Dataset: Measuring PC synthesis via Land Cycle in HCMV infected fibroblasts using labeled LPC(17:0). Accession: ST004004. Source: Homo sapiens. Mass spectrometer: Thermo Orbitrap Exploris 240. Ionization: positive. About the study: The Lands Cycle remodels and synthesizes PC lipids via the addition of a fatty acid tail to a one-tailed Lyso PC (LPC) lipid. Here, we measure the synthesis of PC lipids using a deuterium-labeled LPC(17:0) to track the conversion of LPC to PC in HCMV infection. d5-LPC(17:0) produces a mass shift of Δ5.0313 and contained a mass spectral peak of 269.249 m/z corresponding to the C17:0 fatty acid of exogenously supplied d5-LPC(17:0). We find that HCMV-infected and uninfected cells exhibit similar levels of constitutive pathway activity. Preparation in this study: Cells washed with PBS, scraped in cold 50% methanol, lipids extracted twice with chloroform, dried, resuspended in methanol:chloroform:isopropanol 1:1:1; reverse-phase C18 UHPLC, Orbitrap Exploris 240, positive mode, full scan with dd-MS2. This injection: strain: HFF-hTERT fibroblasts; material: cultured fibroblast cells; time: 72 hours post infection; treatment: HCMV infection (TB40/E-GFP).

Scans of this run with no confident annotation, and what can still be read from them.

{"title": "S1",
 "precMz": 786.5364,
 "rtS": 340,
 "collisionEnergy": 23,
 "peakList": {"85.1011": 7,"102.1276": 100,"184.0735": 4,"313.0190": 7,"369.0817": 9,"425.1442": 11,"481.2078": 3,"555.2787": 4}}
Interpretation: No confident match or formula.

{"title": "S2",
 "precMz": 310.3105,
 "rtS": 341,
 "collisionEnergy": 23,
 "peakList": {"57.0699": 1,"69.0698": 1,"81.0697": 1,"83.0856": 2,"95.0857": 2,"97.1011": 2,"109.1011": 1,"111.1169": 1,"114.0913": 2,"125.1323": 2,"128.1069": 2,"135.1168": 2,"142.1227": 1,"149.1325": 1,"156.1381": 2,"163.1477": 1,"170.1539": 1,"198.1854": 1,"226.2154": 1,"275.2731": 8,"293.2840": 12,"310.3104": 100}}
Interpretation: A weak lead: FA 20:1 amide, C20H39NO, [M+H]+.
Peak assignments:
  310.3104: C20H40NO+ precursor
  293.2840: C20H37O+ (NH3 lost)
  275.2731: C20H35+ (H2O + NH3 lost)
  198.1854: C12H24NO+ (C8H16 lost)
  170.1539: C10H20NO+ (C10H20 lost)
  163.1477: C12H19+ (C8H21NO lost)
  156.1381: C9H18NO+ (C11H22 lost)
  149.1325: C11H17+ (C9H23NO lost)
  142.1227: C8H16NO+ (C12H24 lost)
  135.1168: C10H15+ (C10H25NO lost)
  128.1069: C7H14NO+ (C13H26 lost)
  125.1323: C9H17+ (C11H23NO lost)
  114.0913: C6H12NO+ (C14H28 lost)
  111.1169: C8H15+ (C12H25NO lost)
  109.1011: C8H13+
  97.1011: C7H13+
  95.0857: C7H11+
  83.0856: C6H11+
  81.0697: C6H9+
  69.0698: C5H9+
  57.0699: C4H9+

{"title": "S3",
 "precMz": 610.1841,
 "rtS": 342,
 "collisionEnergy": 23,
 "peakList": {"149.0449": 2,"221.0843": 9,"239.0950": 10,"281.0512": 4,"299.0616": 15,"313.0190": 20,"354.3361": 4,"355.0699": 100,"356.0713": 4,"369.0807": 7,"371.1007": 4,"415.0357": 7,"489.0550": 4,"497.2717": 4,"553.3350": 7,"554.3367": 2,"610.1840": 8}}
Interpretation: Reads as siloxane background ion.

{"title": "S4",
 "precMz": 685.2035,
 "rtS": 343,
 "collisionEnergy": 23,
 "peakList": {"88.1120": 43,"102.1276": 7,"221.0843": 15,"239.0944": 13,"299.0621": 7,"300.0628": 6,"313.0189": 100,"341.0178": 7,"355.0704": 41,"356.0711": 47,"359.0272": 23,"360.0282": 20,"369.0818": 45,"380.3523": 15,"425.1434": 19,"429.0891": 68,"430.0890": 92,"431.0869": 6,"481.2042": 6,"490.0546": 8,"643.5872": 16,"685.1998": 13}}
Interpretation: Reads as siloxane background ion. A better scan would help confirm this. The spectrum may be mixed.

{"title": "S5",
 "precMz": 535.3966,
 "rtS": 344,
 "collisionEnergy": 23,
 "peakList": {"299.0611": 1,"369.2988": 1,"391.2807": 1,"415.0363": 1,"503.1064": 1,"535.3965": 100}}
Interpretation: Tentative composition C30H56NaO6+. This ion alone may not settle the call.

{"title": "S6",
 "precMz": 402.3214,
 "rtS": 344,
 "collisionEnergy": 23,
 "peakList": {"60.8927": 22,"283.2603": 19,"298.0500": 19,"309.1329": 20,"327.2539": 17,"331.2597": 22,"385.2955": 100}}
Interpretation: Tentative composition C22H44NO5+.

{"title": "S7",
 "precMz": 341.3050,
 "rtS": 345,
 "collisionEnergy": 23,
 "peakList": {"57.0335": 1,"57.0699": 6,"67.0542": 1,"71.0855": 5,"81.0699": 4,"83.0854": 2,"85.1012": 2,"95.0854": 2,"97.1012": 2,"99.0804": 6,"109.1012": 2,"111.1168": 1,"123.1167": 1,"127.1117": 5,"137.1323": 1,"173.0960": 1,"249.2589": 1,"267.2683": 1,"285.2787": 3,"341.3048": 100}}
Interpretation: Probably MG 18:0, C21H42O4, as [M+H-H2O]+.
Peak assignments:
  341.3048: C21H41O3+ precursor
  285.2787: C18H37O2+ (C3H4O lost)
  267.2683: C18H35O+ (C3H6O2 lost)
  137.1323: C10H17+
  127.1117: C8H15O+
  123.1167: C9H15+
  111.1168: C8H15+
  109.1012: C8H13+
  99.0804: C6H11O+
  97.1012: C7H13+
  95.0854: C7H11+
  85.1012: C6H13+
  83.0854: C6H11+
  81.0699: C6H9+
  71.0855: C5H11+
  67.0542: C5H7+
  57.0699: C4H9+
  57.0335: C3H5O+

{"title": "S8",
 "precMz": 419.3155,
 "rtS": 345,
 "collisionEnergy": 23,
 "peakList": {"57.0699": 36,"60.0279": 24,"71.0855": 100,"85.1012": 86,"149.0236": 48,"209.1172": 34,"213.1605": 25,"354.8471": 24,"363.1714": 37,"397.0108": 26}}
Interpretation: Likely formula C26H42O4 ([M+H]+, ion C26H43O4+).
Chance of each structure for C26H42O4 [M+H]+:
  Diisononyl phthalate, CC(C)CCCCCCOC(=O)c1ccccc1C(=O)OCCCCCCC(C)C, p=0.30
  Bis(3,5,5-trimethylhexyl) phthalate, CC(CCOC(=O)c1ccccc1C(=O)OCCC(C)CC(C)(C)C)CC(C)(C)C, p=0.08
  Maxacalcitol, C=C1C(=CC=C2CCCC3(C)C2CCC3C(C)OCCC(C)(C)O)CC(O)CC1O, p=0.06
  bis(2,4-dimethylheptyl) benzene-1,2-dicarboxylate, CCCC(C)CC(C)COC(=O)c1ccccc1C(=O)OCC(C)CC(C)CCC, p=0.04
  CC(C)CCCCCCCOC(=O)c1ccccc1C(=O)OCCCCCC(C)C, p=0.03
  not listed, p=0.49
Peak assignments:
  209.1172: C12H17O3+
  149.0236: C8H5O3+
  85.1012: C6H13+
  71.0855: C5H11+
  57.0699: C4H9+

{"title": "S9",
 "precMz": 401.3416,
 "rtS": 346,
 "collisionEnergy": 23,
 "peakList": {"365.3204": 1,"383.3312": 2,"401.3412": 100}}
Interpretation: Ion formula C27H45O2+; adduct and structure open. Likely class: Steroids and steroid derivatives. A better scan would help confirm this.
Chance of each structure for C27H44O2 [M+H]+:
  alfacalcidol, C=C1C(=CC=C2CCCC3(C)C2CCC3C(C)CCCC(C)C)CC(O)CC1O, p=0.29
  cholesta-5,7-dien-3beta,24S-diol, CC(C)C(O)CCC(C)C1CCC2C3=CC=C4CC(O)CCC4(C)C3CCC21C, p=0.06
  cholesta-5,7-dien-3beta,25-diol, CC(CCCC(C)(C)O)C1CCC2C3=CC=C4CC(O)CCC4(C)C3CCC21C, p=0.06
  Colestolone, CC(C)CCCC(C)C1CC(=O)C2=C3CCC4CC(O)CCC4(C)C3CCC21C, p=0.05
  Cholesta-5,7-diene-1,3-diol, CC(C)CCCC(C)C1CCC2C3=CC=C4CC(O)CC(O)C4(C)C3CCC21C, p=0.04
  not listed, p=0.50
Peak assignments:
  401.3412: C27H45O2+ precursor
  383.3312: C27H43O+ (H2O lost)
  365.3204: C27H41+ (2 H2O lost)

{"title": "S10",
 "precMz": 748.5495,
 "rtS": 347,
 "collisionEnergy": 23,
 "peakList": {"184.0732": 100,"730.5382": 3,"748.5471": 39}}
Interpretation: A weak lead: PC 32:1;O, C40H78NO9P, [M+H]+.
Peak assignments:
  748.5471: C40H79NO9P+ precursor
  184.0732: C5H15NO4P+

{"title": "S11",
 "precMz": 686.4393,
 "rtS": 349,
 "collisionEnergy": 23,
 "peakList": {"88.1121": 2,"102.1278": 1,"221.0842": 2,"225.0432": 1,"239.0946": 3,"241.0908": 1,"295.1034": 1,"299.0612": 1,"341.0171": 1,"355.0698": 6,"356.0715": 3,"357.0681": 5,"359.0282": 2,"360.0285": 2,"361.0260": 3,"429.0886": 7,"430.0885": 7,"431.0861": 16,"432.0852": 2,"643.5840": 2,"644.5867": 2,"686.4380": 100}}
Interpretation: No confident match or formula. The spectrum may be mixed.

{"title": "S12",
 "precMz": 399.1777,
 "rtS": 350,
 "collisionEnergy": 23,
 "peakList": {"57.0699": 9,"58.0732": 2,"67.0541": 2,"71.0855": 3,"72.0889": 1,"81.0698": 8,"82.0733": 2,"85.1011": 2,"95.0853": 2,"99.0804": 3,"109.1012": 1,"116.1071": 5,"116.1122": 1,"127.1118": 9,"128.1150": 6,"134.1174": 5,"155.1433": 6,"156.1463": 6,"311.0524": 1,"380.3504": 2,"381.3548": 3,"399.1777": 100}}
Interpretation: Unknown.

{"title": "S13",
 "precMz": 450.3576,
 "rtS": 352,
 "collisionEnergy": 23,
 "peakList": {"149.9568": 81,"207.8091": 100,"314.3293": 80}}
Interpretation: Tentative composition C27H48NO4+. A better scan would help confirm this.

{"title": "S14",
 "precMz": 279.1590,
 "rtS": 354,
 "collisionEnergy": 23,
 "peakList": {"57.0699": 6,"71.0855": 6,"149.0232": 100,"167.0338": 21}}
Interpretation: [M+H]+ of C16H22O4; a weak lead is MEHP, CCCCC(CC)COC(=O)c1ccccc1C(=O)O or something close to it. Likely class: Benzene and substituted derivatives.
Chance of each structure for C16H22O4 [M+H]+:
  MEHP, CCCCC(CC)COC(=O)c1ccccc1C(=O)O, p=0.33
  Octyl hydrogen phthalate, CCCCCCCCOC(=O)c1ccccc1C(=O)O, p=0.04
  not listed, p=0.63
Peak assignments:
  167.0338: C8H7O4+ (C8H16 lost)
  149.0232: C8H5O3+ (C8H18O lost)
  71.0855: C5H11+
  57.0699: C4H9+

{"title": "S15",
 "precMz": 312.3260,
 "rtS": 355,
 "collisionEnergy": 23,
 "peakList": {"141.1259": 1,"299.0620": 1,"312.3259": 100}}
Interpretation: Tentative composition C20H42NO+. A better scan would help confirm this.

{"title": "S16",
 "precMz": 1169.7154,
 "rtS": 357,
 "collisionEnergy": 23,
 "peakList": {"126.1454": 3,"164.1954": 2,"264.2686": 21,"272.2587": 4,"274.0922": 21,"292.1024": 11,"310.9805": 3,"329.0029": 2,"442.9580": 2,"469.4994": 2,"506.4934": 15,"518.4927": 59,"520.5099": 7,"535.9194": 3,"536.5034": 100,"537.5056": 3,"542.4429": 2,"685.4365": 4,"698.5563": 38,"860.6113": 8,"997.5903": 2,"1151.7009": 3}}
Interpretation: Tentative composition C57H105N2O22+. Likely class: Sphingolipids.
Peak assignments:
  860.6113: C46H86NO13+
  698.5563: C40H76NO8+
  685.4365: C33H65O14+
  518.4927: C34H64NO2+
  506.4934: C33H64NO2+
  292.1024: C11H18NO8+
  274.0922: C11H16NO7+
  272.2587: C16H34NO2+
  264.2686: C18H34N+

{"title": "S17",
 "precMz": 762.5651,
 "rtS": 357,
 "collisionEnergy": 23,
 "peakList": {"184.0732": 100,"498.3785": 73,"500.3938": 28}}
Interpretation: Probably PS O-35:1, C41H80NO9P, as [M+H]+. The spectrum may be mixed.
Peak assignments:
  500.3938: C28H54NO6+
  498.3785: C28H52NO6+
  184.0732: C5H15NO4P+

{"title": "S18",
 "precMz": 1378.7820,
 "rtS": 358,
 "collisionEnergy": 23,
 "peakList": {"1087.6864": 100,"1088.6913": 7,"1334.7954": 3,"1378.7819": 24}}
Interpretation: Likely formula C65H117N3O26 ([M+Na]+, ion C65H117N3NaO26+).
Chance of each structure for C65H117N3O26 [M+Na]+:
  GM2 d18:1/16:0, CCCCCCCCCCCCCC=CC(O)C(COC1OC(CO)C(OC2OC(CO)C(OC3OC(CO)C(O)C(O)C3NC(C)=O)C(OC3(C(=O)O)CC(O)C(NC(C)=O)C(C(O)C(O)CO)O3)C2O)C(O)C1O)NC(=O)CCCCCCCCCCCCCCC, p=0.45
  GM2 d20:0/14:1, CCCCC=CCCCCCCCC(=O)NC(COC1OC(CO)C(OC2OC(CO)C(OC3OC(CO)C(O)C(O)C3NC(C)=O)C(OC3(C(=O)O)CC(O)C(NC(C)=O)C(C(O)C(O)CO)O3)C2O)C(O)C1O)C(O)CCCCCCCCCCCCCCCCC, p=0.15
  CCCCCCCCCCCCCC=CC(O)C(COC1OC(CO)C(OC2OC(CO)C(OC3OC(COC4(C(=O)O)CC(O)C(NC(C)=O)C(C(O)C(O)CO)O4)C(O)C(O)C3NC(C)=O)C(O)C2O)C(O)C1O)NC(=O)CCCCCCCCCCCCCCC, p=0.06
  not listed, p=0.34

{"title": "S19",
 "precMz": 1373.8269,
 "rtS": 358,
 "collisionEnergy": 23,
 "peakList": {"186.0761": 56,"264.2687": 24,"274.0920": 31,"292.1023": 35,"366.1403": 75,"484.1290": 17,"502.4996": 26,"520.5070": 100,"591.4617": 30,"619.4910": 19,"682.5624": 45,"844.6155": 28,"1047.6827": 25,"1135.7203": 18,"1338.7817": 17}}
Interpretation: Tentative composition C65H121N4O26+.
Peak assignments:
  1047.6827: C55H99O18+
  292.1023: C11H18NO8+
  274.0920: C11H16NO7+
  264.2687: C18H34N+
  186.0761: C8H12NO4+

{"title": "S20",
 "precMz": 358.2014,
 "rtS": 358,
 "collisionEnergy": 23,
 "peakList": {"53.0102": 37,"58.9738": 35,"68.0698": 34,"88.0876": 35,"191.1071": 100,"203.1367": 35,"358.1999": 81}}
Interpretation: Tentative composition C21H28NO4+.

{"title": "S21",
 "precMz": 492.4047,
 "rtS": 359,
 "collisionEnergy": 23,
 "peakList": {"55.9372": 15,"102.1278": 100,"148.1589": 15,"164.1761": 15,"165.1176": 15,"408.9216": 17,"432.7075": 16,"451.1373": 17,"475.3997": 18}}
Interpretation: Tentative composition C30H54NO4+.

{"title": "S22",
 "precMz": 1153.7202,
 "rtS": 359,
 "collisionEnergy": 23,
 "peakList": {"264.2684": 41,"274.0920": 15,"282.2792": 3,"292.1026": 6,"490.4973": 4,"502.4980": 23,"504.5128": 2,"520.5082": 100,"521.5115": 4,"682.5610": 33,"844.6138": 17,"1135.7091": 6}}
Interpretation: Ion formula C57H105N2O21+; adduct and structure open. Likely class: Sphingolipids.
Peak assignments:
  1135.7091: C57H103N2O20+ (H2O lost)
  844.6138: C46H86NO12+
  682.5610: C40H76NO7+
  502.4980: C34H64NO+
  292.1026: C11H18NO8+
  274.0920: C11H16NO7+
  264.2684: C18H34N+
